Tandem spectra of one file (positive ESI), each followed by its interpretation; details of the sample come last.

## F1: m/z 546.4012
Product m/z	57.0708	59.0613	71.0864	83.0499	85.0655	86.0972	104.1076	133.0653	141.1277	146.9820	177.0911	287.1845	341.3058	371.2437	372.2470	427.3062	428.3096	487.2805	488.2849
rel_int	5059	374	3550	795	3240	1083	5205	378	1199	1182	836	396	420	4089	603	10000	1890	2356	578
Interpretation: Best ion formula, uncertain: C29H56NO8+. This spectrum alone may not be enough to confirm it. Elutes at 339 s.

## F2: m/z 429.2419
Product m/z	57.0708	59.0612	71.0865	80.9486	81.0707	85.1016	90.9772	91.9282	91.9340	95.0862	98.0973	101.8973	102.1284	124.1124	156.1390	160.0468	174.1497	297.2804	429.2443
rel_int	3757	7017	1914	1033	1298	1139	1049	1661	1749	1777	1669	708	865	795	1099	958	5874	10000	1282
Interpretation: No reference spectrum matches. Tentative formulas, best first: C21H37N2O5S+ 0.21. Low-mass fragments fit 98.0973 C6H12N+, 95.0862 C7H11+, 71.0865 C5H11+, 59.0612 C2H7N2+, 57.0708 C4H9+. Elutes at 349 s.

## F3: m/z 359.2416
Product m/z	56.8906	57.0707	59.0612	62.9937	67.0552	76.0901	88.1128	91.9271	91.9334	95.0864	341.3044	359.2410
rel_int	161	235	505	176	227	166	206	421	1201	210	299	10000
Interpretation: Composition C17H36NaO6+; not identified further. This ion alone may not settle the call. Elutes at 345 s.

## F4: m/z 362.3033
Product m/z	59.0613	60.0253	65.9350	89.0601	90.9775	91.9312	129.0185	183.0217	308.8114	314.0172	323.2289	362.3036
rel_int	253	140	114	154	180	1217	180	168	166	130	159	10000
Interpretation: Composition C21H41NNaO2+; not identified further. This ion alone may not settle the call. Elutes at 335 s.

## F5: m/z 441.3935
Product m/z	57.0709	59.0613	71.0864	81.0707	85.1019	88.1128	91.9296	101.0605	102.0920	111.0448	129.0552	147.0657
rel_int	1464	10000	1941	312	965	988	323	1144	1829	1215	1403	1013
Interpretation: Fragments: 71.0864 C5H11+, 57.0709 C4H9+. C27H53O4+; most likely C27H52O4 as [M+H]+. No structure assigned. Some main peaks are unassigned, so the spectrum may be mixed. Elutes at 349 s.

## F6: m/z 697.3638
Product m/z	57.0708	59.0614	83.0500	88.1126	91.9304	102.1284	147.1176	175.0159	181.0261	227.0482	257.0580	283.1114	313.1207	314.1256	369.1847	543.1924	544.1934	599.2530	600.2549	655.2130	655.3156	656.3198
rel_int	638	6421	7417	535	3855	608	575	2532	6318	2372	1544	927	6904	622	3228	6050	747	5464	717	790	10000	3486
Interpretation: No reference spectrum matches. Formula: undetermined. Low-mass fragments fit 147.1176 C11H15+, 102.1284 C6H16N+, 88.1126 C5H14N+, 59.0614 C2H7N2+, 57.0708 C4H9+. Elutes at 338 s.

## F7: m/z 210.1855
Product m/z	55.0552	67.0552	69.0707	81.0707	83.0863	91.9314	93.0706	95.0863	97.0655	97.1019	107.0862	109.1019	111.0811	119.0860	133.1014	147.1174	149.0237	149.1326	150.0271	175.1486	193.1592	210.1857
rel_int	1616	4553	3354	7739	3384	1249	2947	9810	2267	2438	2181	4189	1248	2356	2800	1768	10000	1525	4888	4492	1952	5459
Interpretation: Assigned ions: 175.1486 C13H19+, 95.0863 C7H11+, 81.0707 C6H9+, 67.0552 C5H7+. Composition C13H24NO+; not identified further. Elutes at 336 s.

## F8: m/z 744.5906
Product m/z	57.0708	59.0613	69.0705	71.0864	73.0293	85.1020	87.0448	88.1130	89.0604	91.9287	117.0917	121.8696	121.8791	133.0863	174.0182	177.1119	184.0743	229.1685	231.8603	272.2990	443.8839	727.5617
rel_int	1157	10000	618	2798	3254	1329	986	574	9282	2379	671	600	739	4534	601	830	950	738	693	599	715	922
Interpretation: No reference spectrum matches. Formula: undetermined. Low-mass fragments fit 89.0604 C4H9O2+, 85.1020 C6H13+, 73.0293 C3H5O2+, 71.0864 C5H11+, 59.0613 C2H7N2+. Elutes at 346 s.

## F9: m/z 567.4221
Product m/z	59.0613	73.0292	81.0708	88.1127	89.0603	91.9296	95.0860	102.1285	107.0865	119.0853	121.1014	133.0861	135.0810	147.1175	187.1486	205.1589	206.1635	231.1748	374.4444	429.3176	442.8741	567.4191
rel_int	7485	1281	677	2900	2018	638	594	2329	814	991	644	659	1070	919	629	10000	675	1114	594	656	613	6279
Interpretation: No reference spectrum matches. Formula: undetermined. Low-mass fragments fit 102.1285 C6H16N+, 89.0603 C4H9O2+, 88.1127 C5H14N+, 73.0292 C3H5O2+, 59.0613 C2H7N2+. Elutes at 343 s.

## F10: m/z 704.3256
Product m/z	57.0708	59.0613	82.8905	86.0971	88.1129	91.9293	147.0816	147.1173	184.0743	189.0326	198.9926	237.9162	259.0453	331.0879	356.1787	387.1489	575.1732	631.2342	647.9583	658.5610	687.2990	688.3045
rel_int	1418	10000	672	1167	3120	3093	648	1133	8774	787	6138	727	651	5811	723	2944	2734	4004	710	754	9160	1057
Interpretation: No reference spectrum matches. Formula: undetermined. Mass differences fit NH3 to 687.2990. Low-mass fragments fit 147.1173 C11H15+, 88.1129 C5H14N+, 86.0971 C5H12N+, 59.0613 C2H7N2+, 57.0708 C4H9+. Elutes at 339 s.

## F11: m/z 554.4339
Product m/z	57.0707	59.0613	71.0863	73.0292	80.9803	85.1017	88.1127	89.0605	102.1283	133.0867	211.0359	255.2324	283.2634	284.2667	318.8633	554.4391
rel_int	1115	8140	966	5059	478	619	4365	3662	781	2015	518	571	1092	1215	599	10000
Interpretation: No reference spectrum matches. Formula: undetermined. Low-mass fragments fit 89.0605 C4H9O2+, 88.1127 C5H14N+, 73.0292 C3H5O2+, 59.0613 C2H7N2+, 57.0707 C4H9+. Elutes at 345 s.

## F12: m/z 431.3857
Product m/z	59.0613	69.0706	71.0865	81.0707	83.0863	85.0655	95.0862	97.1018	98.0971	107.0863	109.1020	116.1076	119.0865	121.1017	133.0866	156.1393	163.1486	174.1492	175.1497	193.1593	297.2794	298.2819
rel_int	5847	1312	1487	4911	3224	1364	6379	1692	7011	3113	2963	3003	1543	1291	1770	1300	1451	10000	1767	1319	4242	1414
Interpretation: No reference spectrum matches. Formula: undetermined. Low-mass fragments fit 98.0971 C6H12N+, 95.0862 C7H11+, 83.0863 C6H11+, 81.0707 C6H9+, 59.0613 C2H7N2+. Elutes at 336 s.

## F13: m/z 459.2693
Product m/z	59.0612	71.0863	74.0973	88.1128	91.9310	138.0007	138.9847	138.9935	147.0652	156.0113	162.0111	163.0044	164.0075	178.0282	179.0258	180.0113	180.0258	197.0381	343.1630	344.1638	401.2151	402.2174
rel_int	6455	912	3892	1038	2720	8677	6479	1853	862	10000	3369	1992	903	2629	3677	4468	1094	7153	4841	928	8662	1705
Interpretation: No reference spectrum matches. Formula: undetermined. Low-mass fragments fit 88.1128 C5H14N+, 74.0973 C4H12N+, 71.0863 C5H11+, 59.0612 C2H7N2+. Elutes at 342 s.

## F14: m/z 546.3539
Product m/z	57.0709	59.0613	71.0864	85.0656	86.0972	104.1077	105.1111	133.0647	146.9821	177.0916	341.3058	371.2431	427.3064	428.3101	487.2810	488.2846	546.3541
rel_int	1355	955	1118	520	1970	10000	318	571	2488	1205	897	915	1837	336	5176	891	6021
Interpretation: C26H54NNaO7P+; most likely C26H54NO7P as [M+Na]+. No structure assigned. Likely class: Glycerophospholipids. Elutes at 336 s.

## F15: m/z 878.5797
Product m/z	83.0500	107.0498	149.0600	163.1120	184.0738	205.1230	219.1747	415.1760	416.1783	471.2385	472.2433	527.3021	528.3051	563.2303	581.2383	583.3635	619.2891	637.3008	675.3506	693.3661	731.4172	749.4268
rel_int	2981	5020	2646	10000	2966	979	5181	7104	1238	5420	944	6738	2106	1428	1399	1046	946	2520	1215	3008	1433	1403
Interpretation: Main product ions: 527.3021 C31H43O7+, 471.2385 C27H35O7+, 415.1760 C23H27O7+, 163.1120 C11H15O+. C52H80NO10+; most likely C52H76O10 as [M+NH4]+. No structure assigned. Likely class: Benzene and substituted derivatives. Elutes at 341 s.

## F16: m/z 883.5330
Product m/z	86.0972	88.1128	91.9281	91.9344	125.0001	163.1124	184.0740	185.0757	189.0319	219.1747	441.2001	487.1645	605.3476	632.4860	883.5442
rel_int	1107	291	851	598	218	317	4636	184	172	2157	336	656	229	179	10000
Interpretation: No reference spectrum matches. Formula: undetermined. Low-mass fragments fit 88.1128 C5H14N+, 86.0972 C5H12N+. Elutes at 340 s.

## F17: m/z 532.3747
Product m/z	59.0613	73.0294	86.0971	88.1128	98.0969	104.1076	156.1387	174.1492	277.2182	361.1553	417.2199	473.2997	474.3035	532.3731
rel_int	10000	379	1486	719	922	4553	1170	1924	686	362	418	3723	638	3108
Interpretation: Fragment formulas: 473.2997 C23H47NaO6P+, 174.1492 C9H20NO2+, 104.1076 C5H14NO+, 86.0971 C5H12N+. C26H56NNaO6P+; most likely C26H56NO6P as [M+Na]+. No structure assigned. Likely class: Glycerophospholipids. Elutes at 340 s.

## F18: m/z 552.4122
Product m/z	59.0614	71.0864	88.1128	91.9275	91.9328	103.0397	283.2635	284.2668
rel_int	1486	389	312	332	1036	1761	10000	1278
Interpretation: [M+NH4]+ of C28H54O9; probably CCCCCCCCCCCCCCCC(=O)OCCOCCOCCOCCOCCOCC(=O)O or a near isomer. Elutes at 346 s.
Candidates for C28H54O9 [M+NH4]+, with the chance of each: 0.71 CCCCCCCCCCCCCCCC(=O)OCCOCCOCCOCCOCCOCC(=O)O | 0.29 not listed

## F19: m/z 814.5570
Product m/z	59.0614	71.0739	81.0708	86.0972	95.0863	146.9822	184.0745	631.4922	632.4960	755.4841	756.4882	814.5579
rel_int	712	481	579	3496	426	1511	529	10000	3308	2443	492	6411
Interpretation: Assigned ions: 755.4841 C39H73NaO10P+, 146.9822 C2H5NaO4P+, 86.0972 C5H12N+, 81.0708 C6H9+. Probably PC 34:1;O2, C42H82NO10P, as [M+Na]+. Elutes at 335 s.

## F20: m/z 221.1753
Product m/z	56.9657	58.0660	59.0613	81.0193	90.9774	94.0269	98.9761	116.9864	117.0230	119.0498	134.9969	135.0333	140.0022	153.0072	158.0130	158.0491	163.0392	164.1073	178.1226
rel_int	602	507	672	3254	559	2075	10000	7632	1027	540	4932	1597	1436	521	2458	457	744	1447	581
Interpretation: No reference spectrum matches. Formula: undetermined. Low-mass fragments fit 59.0613 C2H7N2+, 58.0660 C3H8N+. Elutes at 337 s.

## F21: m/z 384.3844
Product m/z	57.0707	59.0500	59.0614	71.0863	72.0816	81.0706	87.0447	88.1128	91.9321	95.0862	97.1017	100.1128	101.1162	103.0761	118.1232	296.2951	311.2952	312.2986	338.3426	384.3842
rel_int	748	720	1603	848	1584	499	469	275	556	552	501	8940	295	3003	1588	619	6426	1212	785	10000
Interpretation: Main product ions: 311.2952 C20H39O2+, 103.0761 C5H11O2+, 100.1128 C6H14N+. Tentatively Diethylaminoethyl stearate, CCCCCCCCCCCCCCCCCC(=O)OCCN(CC)CC or a related isomer (C24H49NO2, [M+H]+). Likely class: Fatty Acyls. Elutes at 344 s.
Candidates for C24H49NO2 [M+H]+, with the chance of each: 0.59 Diethylaminoethyl stearate, CCCCCCCCCCCCCCCCCC(=O)OCCN(CC)CC | 0.41 not listed

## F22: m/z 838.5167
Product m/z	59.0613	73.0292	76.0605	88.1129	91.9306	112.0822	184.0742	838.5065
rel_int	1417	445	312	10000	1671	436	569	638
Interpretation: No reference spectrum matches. Formula: undetermined. Low-mass fragments fit 88.1129 C5H14N+, 59.0613 C2H7N2+. Elutes at 350 s.

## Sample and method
Species: Homo sapiens
MS platform: Q-Exactive
Preparation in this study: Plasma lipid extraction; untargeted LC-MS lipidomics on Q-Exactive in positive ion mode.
Method: positive mode LC-MS, Q-Exactive
Material: plasma
Clinical group: early-stage lung cancer
Title: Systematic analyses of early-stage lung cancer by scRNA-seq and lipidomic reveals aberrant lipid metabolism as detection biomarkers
